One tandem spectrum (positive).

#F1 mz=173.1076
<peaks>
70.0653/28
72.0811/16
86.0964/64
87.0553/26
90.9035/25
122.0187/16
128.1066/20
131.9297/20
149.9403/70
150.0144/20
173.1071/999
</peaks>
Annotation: Reads as inorganic or metal-containing ion. This scan alone may not settle the call. Retention 2.2 min.

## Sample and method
Species: Rattus
Mass spectrometer: Q Exactive
Study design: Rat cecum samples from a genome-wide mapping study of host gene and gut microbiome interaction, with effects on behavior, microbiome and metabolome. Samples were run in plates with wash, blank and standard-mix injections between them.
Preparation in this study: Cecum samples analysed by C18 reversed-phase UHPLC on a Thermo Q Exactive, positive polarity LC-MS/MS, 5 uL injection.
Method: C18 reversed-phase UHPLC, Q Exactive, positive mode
Material: cecum
Title: SEED - Rat Cecum
Tags: SEED, CMI, rat, cecum
